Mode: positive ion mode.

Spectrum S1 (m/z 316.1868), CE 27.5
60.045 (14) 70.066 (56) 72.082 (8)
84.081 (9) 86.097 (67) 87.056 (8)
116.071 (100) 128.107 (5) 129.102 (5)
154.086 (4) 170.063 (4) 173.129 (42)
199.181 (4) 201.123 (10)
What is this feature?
Tentatively Ser-Leu-Pro, CC(C)CC(NC(=O)C(N)CO)C(=O)N1CCCC1C(=O)O or a related isomer (C14H25N3O5, [M+H]+). Likely class: Carboxylic acids and derivatives.
Structure candidates for C14H25N3O5 [M+H]+, most likely first: Ser-Ile-Pro, CCC(C)C(NC(=O)C(N)CO)C(=O)N1CCCC1C(=O)O 17%; Ser-Leu-Pro, CC(C)CC(NC(=O)C(N)CO)C(=O)N1CCCC1C(=O)O 5%; Ile-Ser-Pro, CCC(C)C(N)C(=O)NC(CO)C(=O)N1CCCC1C(=O)O 5%; not listed 73%
Peaks: 60.045 C2H6NO+; 70.066 C4H8N+; 72.082 C4H10N+; 84.081 C5H10N+; 86.097 C5H12N+; 87.056 C3H7N2O+; 116.071 C5H10NO2+; 128.107 C7H14NO+; 129.102 C6H13N2O+; 154.086 C8H12NO2+; 173.129 C8H17N2O2+; 199.181 C11H23N2O+; 201.123 C9H17N2O3+

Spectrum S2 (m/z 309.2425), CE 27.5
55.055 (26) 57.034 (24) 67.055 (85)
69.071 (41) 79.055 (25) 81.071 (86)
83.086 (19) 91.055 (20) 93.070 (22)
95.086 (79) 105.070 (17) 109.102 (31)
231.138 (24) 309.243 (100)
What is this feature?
Tentatively the lipid MG 16:2 (C19H34O4, [M+H-H2O]+).
Peaks: 55.055 C4H7+; 57.034 C3H5O+; 67.055 C5H7+; 69.071 C5H9+; 79.055 C6H7+; 81.071 C6H9+; 83.086 C6H11+; 91.055 C7H7+; 93.070 C7H9+; 95.086 C7H11+; 105.070 C8H9+; 109.102 C8H13+; 309.243 C19H33O3+ precursor

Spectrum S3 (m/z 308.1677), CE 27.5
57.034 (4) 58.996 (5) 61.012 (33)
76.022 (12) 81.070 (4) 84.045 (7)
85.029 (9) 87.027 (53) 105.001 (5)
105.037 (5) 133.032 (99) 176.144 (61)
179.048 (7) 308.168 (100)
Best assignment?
Tentative composition C17H26NO2S+.
Peaks: 57.034 C3H5O+; 58.996 C2H3S+; 61.012 C2H5S+; 76.022 C2H6NS+; 81.070 C6H9+; 84.045 C4H6NO+; 85.029 C4H5O2+; 87.027 C4H7S+; 105.001 C3H5O2S+; 105.037 C4H9OS+; 133.032 C5H9O2S+; 176.144 C12H18N+; 308.168 C17H26NO2S+ precursor

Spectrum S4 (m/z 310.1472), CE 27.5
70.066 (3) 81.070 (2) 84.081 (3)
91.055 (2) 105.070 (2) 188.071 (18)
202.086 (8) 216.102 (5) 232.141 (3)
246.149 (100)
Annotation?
Tentative composition C16H24NO3S+.
Peaks: 188.071 C11H10NO2+; 202.086 C12H12NO2+; 216.102 C13H14NO2+ (C3H10OS lost); 246.149 C15H20NO2+ (CH4OS lost)

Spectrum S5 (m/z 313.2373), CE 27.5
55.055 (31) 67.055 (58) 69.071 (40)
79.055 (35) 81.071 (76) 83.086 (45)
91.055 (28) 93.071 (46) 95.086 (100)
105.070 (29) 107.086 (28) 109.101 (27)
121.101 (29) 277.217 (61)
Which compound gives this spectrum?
Tentatively the lipid FA 18:1;O3 (C18H34O5, [M+H-H2O]+).
Peaks: 55.055 C4H7+; 67.055 C5H7+; 69.071 C5H9+; 79.055 C6H7+; 81.071 C6H9+; 83.086 C6H11+; 91.055 C7H7+; 93.071 C7H9+; 95.086 C7H11+; 105.070 C8H9+; 107.086 C8H11+; 109.101 C8H13+; 121.101 C9H13+; 277.217 C18H29O2+ (2 H2O lost)

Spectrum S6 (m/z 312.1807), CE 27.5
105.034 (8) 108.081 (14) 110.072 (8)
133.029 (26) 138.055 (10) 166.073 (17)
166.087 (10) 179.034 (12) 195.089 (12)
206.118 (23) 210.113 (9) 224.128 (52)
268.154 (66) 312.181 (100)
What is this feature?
Tentative composition C16H26NO5+. The call may need more than this one scan.
Structure candidates for C16H25NO5 [M+H]+, most likely first: CC(=O)OC(C)C=CC(=O)NC1CC(C)C(CC=O)OC1C (in silico) 10%; not listed 90%
Peaks: 105.034 C7H5O+; 108.081 C7H10N+; 133.029 C8H5O2+; 138.055 C7H8NO2+; 166.087 C9H12NO2+; 195.089 C10H13NO3+•; 206.118 C12H16NO2+; 210.113 C11H16NO3+; 224.128 C12H18NO3+ (C4H8O2 lost); 268.154 C14H22NO4+ (C2H4O lost); 312.181 C16H26NO5+ precursor

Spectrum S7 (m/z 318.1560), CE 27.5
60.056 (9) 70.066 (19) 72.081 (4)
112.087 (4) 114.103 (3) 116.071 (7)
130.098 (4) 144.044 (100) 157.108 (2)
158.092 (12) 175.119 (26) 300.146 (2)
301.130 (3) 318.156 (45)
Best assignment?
[M+H]+ of C15H19N5O3; best candidate, uncertain: N-(1H-indolyl-3-carbonyl)-arginine (2), N=C(N)NCCCC(NC(=O)c1c[nH]c2ccccc12)C(=O)O.
Structure candidates for C15H19N5O3 [M+H]+, most likely first: N-(1H-indolyl-3-carbonyl)-arginine (2), N=C(N)NCCCC(NC(=O)c1c[nH]c2ccccc12)C(=O)O 52%; not listed 48%
Peaks: 70.066 C4H8N+; 112.087 C5H10N3+; 116.071 C5H10NO2+; 130.098 C5H12N3O+; 144.044 C9H6NO+; 158.092 C6H12N3O2+; 175.119 C6H15N4O2+; 318.156 C15H20N5O3+ precursor

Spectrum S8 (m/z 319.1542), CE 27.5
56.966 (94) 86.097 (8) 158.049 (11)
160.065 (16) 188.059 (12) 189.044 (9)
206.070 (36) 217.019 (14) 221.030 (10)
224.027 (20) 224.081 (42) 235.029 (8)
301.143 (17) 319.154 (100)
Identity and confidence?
Probably not a sample metabolite as such: calcium adduct ion, CaC12H27N2O5+.

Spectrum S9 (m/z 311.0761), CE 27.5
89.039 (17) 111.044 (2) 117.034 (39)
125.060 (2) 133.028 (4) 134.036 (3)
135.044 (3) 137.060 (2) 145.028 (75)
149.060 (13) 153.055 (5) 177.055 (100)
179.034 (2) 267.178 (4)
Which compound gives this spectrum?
[M+H]+ of C14H14O8; best candidate, uncertain: feruloyl malate, COc1cc(C=CC(=O)OC(CC(=O)O)C(=O)O)ccc1O. Likely class: Cinnamic acids and derivatives.
Structure candidates for C14H14O8 [M+H]+, most likely first: feruloyl malate, COc1cc(C=CC(=O)OC(CC(=O)O)C(=O)O)ccc1O 56%; not listed 44%
Peaks: 89.039 C7H5+; 117.034 C8H5O+; 145.028 C9H5O2+; 149.060 C9H9O2+; 153.055 C8H9O3+; 177.055 C10H9O3+

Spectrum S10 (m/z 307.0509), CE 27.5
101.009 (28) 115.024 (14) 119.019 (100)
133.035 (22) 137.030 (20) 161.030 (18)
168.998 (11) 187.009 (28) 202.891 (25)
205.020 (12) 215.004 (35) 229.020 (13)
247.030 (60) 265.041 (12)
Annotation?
Neutral losses: C2H2O to 265.041, C2H4O2 to 247.030. No formula scored well. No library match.

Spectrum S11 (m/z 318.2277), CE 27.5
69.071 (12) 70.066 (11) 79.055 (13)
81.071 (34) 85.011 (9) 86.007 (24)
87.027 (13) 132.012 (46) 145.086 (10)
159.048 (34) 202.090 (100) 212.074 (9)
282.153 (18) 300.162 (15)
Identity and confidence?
Low-mass fragments fit 145.086 C7H13O3+, 79.055 C6H7+. No formula scored well. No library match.

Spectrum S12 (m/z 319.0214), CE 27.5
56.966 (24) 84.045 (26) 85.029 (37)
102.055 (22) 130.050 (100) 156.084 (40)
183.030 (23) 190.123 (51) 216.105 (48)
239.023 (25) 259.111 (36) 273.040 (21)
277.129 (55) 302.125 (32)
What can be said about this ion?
Low-mass fragments fit 130.050 C5H8NO3+, 102.055 C4H8NO2+, 85.029 C4H5O2+. No formula scored well. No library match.

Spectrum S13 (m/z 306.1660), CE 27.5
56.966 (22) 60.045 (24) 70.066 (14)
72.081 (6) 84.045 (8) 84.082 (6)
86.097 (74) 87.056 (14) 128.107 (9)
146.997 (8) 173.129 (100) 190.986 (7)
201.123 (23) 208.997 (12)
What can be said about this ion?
C12H24N3O6+; most likely C12H23N3O6 as [M+H]+. No structure assigned. Likely class: Polypeptides.
Structure candidates for C12H23N3O6 [M+H]+, most likely first: Ser-Leu-Ser, CC(C)CC(NC(=O)C(N)CO)C(=O)NC(CO)C(=O)O 16%; Ser-Ile-Ser, CCC(C)C(NC(=O)C(N)CO)C(=O)NC(CO)C(=O)O 4%; not listed 80%
Peaks: 60.045 C2H6NO+; 70.066 C4H8N+; 72.081 C4H10N+; 84.045 C4H6NO+; 84.082 C5H10N+; 86.097 C5H12N+; 87.056 C3H7N2O+; 128.107 C7H14NO+; 173.129 C8H17N2O2+; 201.123 C9H17N2O3+

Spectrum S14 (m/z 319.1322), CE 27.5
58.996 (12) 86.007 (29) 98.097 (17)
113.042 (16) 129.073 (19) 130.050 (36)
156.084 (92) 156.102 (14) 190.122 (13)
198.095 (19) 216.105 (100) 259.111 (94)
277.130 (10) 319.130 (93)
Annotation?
Neutral losses: C2H4O2 to 259.111. Formula candidates: C13H23N2O5S+ 0.89. Top candidate: [M+H]+ of C13H22N2O5S. If C13H23N2O5S+: fragments: 259.111 C11H19N2O3S+, 216.105 C10H18NO2S+, 198.095 C10H16NOS+, 190.122 C12H16NO+, 156.102 C8H14NO2+, 156.084 C8H14NS+, 130.050 C5H8NO3+, 129.073 C7H13S+, 113.042 C6H9S+, 98.097 C6H12N+, 86.007 C3H4NS+, 58.996 C2H3S+. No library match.

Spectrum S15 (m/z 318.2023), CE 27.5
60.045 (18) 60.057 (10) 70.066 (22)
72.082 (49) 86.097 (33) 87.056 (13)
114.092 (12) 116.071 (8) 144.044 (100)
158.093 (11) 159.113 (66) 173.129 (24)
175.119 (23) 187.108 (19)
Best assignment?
Tentative composition C14H28N3O5+. The call may need more than this one scan.
Peaks: 60.045 C2H6NO+; 70.066 C4H8N+; 72.082 C4H10N+; 86.097 C5H12N+; 87.056 C3H7N2O+; 114.092 C6H12NO+; 116.071 C5H10NO2+; 144.044 C9H6NO+; 158.093 C6H12N3O2+; 159.113 C7H15N2O2+; 173.129 C8H17N2O2+; 187.108 C8H15N2O3+

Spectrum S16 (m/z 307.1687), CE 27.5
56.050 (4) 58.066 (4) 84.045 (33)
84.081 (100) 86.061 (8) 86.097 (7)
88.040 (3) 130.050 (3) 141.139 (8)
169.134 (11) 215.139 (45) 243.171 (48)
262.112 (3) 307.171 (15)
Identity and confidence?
Low-mass fragments fit 169.134 C9H17N2O+, 141.139 C8H17N2+, 86.097 C5H12N+, 86.061 C4H8NO+. No formula scored well. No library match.

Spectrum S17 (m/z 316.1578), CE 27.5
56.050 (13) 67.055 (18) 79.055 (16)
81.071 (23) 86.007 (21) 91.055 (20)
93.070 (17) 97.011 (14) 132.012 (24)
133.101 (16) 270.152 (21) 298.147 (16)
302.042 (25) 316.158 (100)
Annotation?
C15H26NO4S+; most likely C15H25NO4S as [M+H]+. No structure assigned. Likely class: Carboxylic acids and derivatives.
Structure candidates for C15H25NO4S [M+H]+, most likely first: O=C(O)CCCCCCC=CCCC1NC(C(=O)O)CS1 (in silico) 11%; not listed 89%
Peaks: 56.050 C3H6N+; 67.055 C5H7+; 79.055 C6H7+; 81.071 C6H9+; 86.007 C3H4NS+; 91.055 C7H7+; 93.070 C7H9+; 97.011 C5H5S+; 132.012 C4H6NO2S+; 133.101 C10H13+; 270.152 C14H24NO2S+ (CH2O2 lost); 298.147 C15H24NO3S+ (H2O lost); 316.158 C15H26NO4S+ precursor

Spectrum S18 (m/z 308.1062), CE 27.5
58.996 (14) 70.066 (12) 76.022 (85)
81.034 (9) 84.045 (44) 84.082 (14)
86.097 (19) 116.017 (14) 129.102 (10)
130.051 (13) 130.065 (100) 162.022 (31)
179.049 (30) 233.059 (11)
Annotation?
Low-mass fragments fit 130.065 C9H8N+, 129.102 C6H13N2O+, 86.097 C5H12N+, 81.034 C5H5O+. Possible markers: 130.065 (indole methylene), 86.097 (leucine or isoleucine immonium). No formula scored well. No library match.

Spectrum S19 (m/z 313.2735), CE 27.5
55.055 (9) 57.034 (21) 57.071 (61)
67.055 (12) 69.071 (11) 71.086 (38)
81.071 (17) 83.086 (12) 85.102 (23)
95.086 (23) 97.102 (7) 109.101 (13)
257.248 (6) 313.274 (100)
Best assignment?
Likely the lipid MG 16:0 (C19H38O4, [M+H-H2O]+).
Peaks: 55.055 C4H7+; 57.034 C3H5O+; 57.071 C4H9+; 67.055 C5H7+; 69.071 C5H9+; 71.086 C5H11+; 81.071 C6H9+; 83.086 C6H11+; 85.102 C6H13+; 95.086 C7H11+; 97.102 C7H13+; 109.101 C8H13+; 257.248 C16H33O2+ (C3H4O lost); 313.274 C19H37O3+ precursor

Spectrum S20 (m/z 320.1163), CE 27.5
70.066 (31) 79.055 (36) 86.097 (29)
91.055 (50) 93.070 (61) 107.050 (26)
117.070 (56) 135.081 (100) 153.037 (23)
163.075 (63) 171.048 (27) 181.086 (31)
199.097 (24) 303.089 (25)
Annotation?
C13H22NO6S+; most likely C13H21NO6S as [M+H]+. No structure assigned. Likely class: Carboxylic acids and derivatives.
Peaks: 70.066 C4H8N+; 79.055 C6H7+; 86.097 C5H12N+; 91.055 C7H7+; 93.070 C7H9+; 107.050 C7H7O+; 117.070 C9H9+; 135.081 C9H11O+; 153.037 C8H9OS+; 163.075 C10H11O2+; 171.048 C8H11O2S+; 181.086 C10H13O3+; 199.097 C10H15O4+

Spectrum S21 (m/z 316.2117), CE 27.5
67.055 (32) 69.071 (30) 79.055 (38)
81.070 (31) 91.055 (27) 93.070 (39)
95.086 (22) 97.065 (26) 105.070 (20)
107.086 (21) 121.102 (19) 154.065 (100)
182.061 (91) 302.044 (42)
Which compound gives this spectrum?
Tentative composition C16H30NO5+.
Peaks: 67.055 C5H7+; 69.071 C5H9+; 79.055 C6H7+; 81.070 C6H9+; 91.055 C7H7+; 93.070 C7H9+; 95.086 C7H11+; 97.065 C6H9O+; 105.070 C8H9+; 107.086 C8H11+; 121.102 C9H13+; 154.065 C11H8N+

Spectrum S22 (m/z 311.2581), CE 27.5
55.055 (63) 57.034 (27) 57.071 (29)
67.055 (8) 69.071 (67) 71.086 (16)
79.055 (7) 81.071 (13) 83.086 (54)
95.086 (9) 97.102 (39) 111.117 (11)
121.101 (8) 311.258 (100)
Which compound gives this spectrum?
Tentatively the lipid MG 16:1 (C19H36O4, [M+H-H2O]+).
Peaks: 55.055 C4H7+; 57.034 C3H5O+; 57.071 C4H9+; 67.055 C5H7+; 69.071 C5H9+; 71.086 C5H11+; 79.055 C6H7+; 81.071 C6H9+; 83.086 C6H11+; 95.086 C7H11+; 97.102 C7H13+; 111.117 C8H15+; 121.101 C9H13+; 311.258 C19H35O3+ precursor

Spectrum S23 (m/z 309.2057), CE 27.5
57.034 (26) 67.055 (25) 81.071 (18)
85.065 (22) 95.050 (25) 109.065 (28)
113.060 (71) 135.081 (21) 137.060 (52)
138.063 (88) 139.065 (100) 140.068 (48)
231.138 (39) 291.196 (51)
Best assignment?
Neutral losses: H2O to 291.196. Low-mass fragments fit 135.081 C9H11O+, 113.060 C6H9O2+, 109.065 C7H9O+. No formula scored well. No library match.

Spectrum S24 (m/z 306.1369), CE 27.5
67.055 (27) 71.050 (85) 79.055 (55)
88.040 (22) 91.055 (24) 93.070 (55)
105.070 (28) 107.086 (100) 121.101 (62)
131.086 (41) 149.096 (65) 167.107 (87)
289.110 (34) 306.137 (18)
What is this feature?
C13H24NO5S+; most likely C13H23NO5S as [M+H]+. No structure assigned. Likely class: Carboxylic acids and derivatives.
Peaks: 67.055 C5H7+; 71.050 C4H7O+; 79.055 C6H7+; 88.040 C3H6NO2+; 91.055 C7H7+; 93.070 C7H9+; 105.070 C8H9+; 107.086 C8H11+; 121.101 C9H13+; 131.086 C10H11+; 149.096 C10H13O+; 167.107 C10H15O2+; 306.137 C13H24NO5S+ precursor

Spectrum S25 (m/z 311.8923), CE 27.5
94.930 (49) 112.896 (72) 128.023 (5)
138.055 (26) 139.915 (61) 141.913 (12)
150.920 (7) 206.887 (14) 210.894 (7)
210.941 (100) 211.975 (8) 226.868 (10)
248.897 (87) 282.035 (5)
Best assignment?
Reads as inorganic or metal-containing ion.

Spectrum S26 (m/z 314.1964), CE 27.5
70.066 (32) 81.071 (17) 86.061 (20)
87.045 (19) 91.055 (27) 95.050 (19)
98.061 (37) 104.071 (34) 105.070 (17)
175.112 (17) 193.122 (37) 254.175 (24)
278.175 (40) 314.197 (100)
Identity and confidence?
Tentative composition C16H28NO5+. The call may need more than this one scan.
Peaks: 70.066 C4H8N+; 81.071 C6H9+; 86.061 C4H8NO+; 87.045 C4H7O2+; 91.055 C7H7+; 95.050 C6H7O+; 98.061 C5H8NO+; 104.071 C4H10NO2+; 105.070 C8H9+; 193.122 C12H17O2+; 254.175 C14H24NO3+ (C2H4O2 lost); 278.175 C16H24NO3+ (2 H2O lost); 314.197 C16H28NO5+ precursor

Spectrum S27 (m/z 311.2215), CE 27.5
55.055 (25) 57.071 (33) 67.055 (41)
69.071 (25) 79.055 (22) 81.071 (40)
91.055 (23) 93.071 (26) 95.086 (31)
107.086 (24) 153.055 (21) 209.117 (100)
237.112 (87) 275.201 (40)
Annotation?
Neutral losses: 2 H2O to 275.201. Low-mass fragments fit 153.055 C8H9O3+, 107.086 C8H11+, 95.086 C7H11+, 93.071 C7H9+, 91.055 C7H7+, 81.071 C6H9+. Possible markers: 91.055 (benzyl or tropylium). No formula scored well. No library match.

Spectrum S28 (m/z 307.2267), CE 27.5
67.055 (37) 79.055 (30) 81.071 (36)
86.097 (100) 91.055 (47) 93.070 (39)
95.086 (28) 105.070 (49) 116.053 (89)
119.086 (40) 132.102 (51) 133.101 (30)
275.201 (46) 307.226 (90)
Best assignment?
Neutral losses: CH4O to 275.201. Low-mass fragments fit 133.101 C10H13+, 119.086 C9H11+, 105.070 C8H9+, 95.086 C7H11+, 93.070 C7H9+, 91.055 C7H7+, 86.097 C5H12N+, 81.071 C6H9+. Possible markers: 91.055 (benzyl or tropylium), 86.097 (leucine or isoleucine immonium). No formula scored well. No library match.

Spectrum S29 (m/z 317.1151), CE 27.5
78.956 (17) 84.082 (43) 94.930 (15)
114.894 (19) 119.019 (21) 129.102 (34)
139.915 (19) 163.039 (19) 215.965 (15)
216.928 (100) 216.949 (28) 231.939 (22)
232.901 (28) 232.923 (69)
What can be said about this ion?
Low-mass fragments fit 129.102 C6H13N2O+. No formula scored well. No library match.

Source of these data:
Study organism: Raphanus sativus
Acquired on: Q Exactive
Project: Reference metabolome of Raphanus sativus, several tissues, redundant spectra removed
